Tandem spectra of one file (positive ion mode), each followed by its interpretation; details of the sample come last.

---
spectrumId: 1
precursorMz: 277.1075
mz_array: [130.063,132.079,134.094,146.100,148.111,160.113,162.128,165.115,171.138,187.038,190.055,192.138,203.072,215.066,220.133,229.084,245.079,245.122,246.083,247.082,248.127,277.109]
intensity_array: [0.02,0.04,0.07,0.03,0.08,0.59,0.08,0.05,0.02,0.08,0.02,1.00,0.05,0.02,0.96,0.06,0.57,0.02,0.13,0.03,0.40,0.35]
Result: Best ion formula, uncertain: C15H17O5+. This scan alone may not settle the call. Some main peaks are unassigned, so the spectrum may be mixed. It comes off at 269 s.

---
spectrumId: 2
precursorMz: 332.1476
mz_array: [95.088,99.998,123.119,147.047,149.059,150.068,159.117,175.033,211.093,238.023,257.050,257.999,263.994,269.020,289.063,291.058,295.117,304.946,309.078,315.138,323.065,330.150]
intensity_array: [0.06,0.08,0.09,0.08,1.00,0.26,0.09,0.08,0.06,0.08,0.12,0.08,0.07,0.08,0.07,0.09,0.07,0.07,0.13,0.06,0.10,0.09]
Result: [M+NH4]+ of C18H18O5, probably Diethylene glycol dibenzoate, O=C(OCCOCCOC(=O)c1ccccc1)c1ccccc1. This scan alone may not settle the call. Estimated probability 0.75. It comes off at 282 s.
Peak formulas, by exact mass: 149.059 C9H9O2+ (piece *CCOC(=O)c1ccccc1); 159.117 C12H15+ (loss of C6H7NO5)
Structure candidates for C18H18O5 [M+NH4]+, most likely first: Diethylene glycol dibenzoate, O=C(OCCOCCOC(=O)c1ccccc1)c1ccccc1: 0.75; none of these: 0.25

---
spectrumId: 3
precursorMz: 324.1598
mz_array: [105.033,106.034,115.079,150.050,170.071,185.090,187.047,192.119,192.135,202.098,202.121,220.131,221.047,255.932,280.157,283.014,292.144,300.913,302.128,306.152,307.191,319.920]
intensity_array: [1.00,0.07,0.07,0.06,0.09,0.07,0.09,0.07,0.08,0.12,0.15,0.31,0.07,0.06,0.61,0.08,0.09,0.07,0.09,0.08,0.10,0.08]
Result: Likely formula C20H21NO3 ([M+H]+, ion C20H22NO3+). Estimated probability 0.80. It comes off at 271 s.
Peak formulas, by exact mass: 105.033 C7H5O+; 202.121 C13H16NO+ (loss of C7H6O2); 220.131 C13H18NO2+ (loss of C7H4O)

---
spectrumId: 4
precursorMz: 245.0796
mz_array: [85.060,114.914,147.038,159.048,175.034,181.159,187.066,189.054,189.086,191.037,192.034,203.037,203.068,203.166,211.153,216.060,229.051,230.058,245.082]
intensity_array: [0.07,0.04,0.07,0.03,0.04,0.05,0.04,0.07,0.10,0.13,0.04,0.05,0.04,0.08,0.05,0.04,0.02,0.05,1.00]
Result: The ion is C14H13O4+. This scan alone may not settle the call. It comes off at 275 s.

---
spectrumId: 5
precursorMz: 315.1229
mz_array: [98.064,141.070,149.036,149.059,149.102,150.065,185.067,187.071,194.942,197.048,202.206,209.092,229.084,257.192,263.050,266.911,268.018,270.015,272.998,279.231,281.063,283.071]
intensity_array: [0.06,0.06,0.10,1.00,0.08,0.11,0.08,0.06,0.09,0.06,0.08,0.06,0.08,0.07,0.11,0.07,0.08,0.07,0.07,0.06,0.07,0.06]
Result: Likely formula C18H18O5 ([M+H]+, ion C18H19O5+). This scan alone may not settle the call. Estimated probability 0.75. It comes off at 275 s.
Peak formulas, by exact mass: 141.070 C11H9+ (loss of C7H10O5); 149.059 C9H9O2+ (loss of C9H10O3); 229.084 C14H13O3+ (loss of C4H6O2)
Structure candidates for C18H18O5 [M+H]+, most likely first: Diethylene glycol dibenzoate, O=C(OCCOCCOC(=O)c1ccccc1)c1ccccc1: 0.35; none of these: 0.65

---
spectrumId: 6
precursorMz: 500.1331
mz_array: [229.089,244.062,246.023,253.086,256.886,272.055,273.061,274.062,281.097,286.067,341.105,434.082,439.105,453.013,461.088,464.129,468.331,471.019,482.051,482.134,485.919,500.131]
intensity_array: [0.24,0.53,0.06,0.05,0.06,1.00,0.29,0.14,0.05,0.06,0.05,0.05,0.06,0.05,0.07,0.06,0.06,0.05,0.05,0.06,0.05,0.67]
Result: Best ion formula, uncertain: C28H22NO8+. Estimated probability 0.65. It comes off at 275 s.
Peak formulas, by exact mass: 246.023 C8H8NO8+; 253.086 C16H13O3+; 272.055 C14H10NO5+; 273.061 C11H13O8+; 281.097 C21H13O+; 500.131 C28H22NO8+ (precursor)

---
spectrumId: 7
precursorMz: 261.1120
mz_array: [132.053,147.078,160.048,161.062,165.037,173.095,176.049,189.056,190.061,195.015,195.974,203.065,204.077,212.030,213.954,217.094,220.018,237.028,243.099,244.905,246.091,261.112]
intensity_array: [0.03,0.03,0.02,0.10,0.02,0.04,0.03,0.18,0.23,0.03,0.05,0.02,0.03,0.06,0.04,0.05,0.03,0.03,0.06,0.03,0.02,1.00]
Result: Likely formula C15H16O4 ([M+H]+, ion C15H17O4+). Estimated probability 0.88. It comes off at 274 s.
Peak formulas, by exact mass: 173.095 C12H13O+ (loss of C3H4O3); 189.056 C11H9O3+ (loss of C4H8O); 243.099 C15H15O3+ (loss of H2O); 261.112 C15H17O4+ (precursor)
Structure candidates for C15H16O4 [M+H]+, most likely first: COc1cc2oc(=O)ccc2cc1CC(=O)C(C)C: 0.18; Auraptenol, C=C(C)C(O)Cc1c(OC)ccc2ccc(=O)oc12: 0.08; 6-(2-hydroxy-3-methylbut-3-enyl)-7-methoxychromen-2-one, C=C(C)C(O)Cc1cc2ccc(=O)oc2cc1OC: 0.06; none of these: 0.68

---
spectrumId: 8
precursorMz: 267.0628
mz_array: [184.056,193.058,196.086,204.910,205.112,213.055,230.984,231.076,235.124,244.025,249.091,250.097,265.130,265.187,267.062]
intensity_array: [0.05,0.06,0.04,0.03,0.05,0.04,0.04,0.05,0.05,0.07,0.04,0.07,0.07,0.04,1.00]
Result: The ion is C14H12NaO4+. Another ion of the same compound would help confirm this. It comes off at 279 s.

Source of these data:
Species: Citrus sinensis
Instrument: maXis 4G
Study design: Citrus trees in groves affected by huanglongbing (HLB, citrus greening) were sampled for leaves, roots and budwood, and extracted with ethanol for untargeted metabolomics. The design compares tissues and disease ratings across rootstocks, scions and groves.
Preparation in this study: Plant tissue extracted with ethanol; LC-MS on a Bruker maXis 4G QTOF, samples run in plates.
Run details: hlb disease rating: 3; material: Roots; health: Sick; strain: Ruby Red; genotype: rootstock: 897 (Cleo x Flying Dragon Trifoliate)
Study: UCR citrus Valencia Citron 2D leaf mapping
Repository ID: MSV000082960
